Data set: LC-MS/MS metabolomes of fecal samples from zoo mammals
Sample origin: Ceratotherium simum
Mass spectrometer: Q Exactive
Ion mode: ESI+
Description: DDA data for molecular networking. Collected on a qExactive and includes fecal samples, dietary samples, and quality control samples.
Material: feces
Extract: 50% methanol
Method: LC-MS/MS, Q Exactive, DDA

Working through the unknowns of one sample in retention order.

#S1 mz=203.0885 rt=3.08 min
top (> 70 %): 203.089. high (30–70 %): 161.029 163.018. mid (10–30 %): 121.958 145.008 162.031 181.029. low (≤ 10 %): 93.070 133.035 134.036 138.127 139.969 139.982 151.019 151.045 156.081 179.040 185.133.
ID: Best ion formula, uncertain: C7H16NaO5+. This ion alone may not settle the call. Much of the strong signal is not assigned to this ion.

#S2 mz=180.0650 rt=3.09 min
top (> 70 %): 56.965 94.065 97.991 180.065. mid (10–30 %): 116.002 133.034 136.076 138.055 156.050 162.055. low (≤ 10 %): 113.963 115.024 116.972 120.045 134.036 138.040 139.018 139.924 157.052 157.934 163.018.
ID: Likely 4-Acetamidobenzoic acid, CC(=O)Nc1ccc(C(=O)O)cc1 (C9H9NO3, [M+H]+).

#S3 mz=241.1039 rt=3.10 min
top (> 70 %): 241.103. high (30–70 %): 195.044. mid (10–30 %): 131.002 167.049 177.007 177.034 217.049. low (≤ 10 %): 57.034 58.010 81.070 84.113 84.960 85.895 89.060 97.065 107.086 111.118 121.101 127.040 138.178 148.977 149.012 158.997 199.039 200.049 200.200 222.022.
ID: By mass alone: 97.065 C6H9O+, 89.060 C4H9O2+, 81.070 C6H9+, 57.034 C3H5O+. Formula: undetermined. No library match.

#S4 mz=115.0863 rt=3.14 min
top (> 70 %): 115.086 [C5H11N2O+ (precursor)]. mid (10–30 %): 58.065 [C3H8N+] 87.092 [C4H11N2+]. low (≤ 10 %): 56.050 [C3H6N+].
ID: [M+H]+ of C5H10N2O; best candidate, uncertain: 1,3-Dimethyl-2-imidazolidinone, CN1CCN(C)C1=O. (p = 0.68).
Possible structures for C5H10N2O [M+H]+ (probability): 1,3-Dimethyl-2-imidazolidinone, CN1CCN(C)C1=O, p=68%; 1-methylpiperazin-2-one, CN1CCNCC1=O, p=7%; other, p=25%

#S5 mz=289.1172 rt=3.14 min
top (> 70 %): 216.102 [C13H14NO2+]. high (30–70 %): 272.091 [C15H14NO4+]. mid (10–30 %): 170.096 [C12H12N+] 180.081 [C13H10N+] 188.070 [C11H10NO2+] 210.091 [C14H12NO+] 226.086 [C14H12NO2+]. low (≤ 10 %): 130.065 [C9H8N+] 146.060 168.081 182.097 [C13H12N+] 198.091 [C13H12NO+] 224.990 225.102 289.120 [C15H17N2O4+ (precursor)].
ID: [M+H]+ of C15H16N2O4; best candidate, uncertain: O=C(O)CCC1NC(C(=O)O)Cc2c1[nH]c1ccccc21. Class: Harmala alkaloids. (p = 0.59).
Possible structures for C15H16N2O4 [M+H]+ (probability): O=C(O)CCC1NC(C(=O)O)Cc2c1[nH]c1ccccc21, p=59%; O=C(O)CCC1(C(=O)O)NCCc2c1[nH]c1ccccc21, p=4%; other, p=37%

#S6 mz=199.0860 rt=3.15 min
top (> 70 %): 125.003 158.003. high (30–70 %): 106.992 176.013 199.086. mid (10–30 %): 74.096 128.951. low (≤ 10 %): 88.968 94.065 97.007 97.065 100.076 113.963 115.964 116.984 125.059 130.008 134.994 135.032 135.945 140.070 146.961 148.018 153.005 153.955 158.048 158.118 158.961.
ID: By mass alone: 74.096 C4H12N+. Formula: undetermined. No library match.

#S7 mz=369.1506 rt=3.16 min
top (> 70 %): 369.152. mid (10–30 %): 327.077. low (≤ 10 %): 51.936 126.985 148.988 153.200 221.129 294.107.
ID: Best ion formula, uncertain: C16H26NaO8+. This ion alone may not settle the call.

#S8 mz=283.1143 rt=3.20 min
top (> 70 %): 283.115 [C12H20NaO6+ (precursor)]. low (≤ 10 %): 67.054 [C5H7+] 71.049 [C4H7O+] 79.054 [C6H7+] 89.060 [C4H9O2+] 99.044 [C5H7O2+] 100.076 109.101 [C8H13+] 133.973 181.084 [C8H14NaO3+] 182.828 183.118 209.060 265.141.
ID: Best ion formula, uncertain: C12H20NaO6+. (p = 0.79).
Possible structures for C12H20O6 [M+Na]+ (probability): CC1(C)OCC(C2OC3OC(C)(C)OC3C2O)O1, p=24%; CC1(C)OC2COC3(COC(C)(C)O3)C(O)C2O1, p=8%; other, p=68%
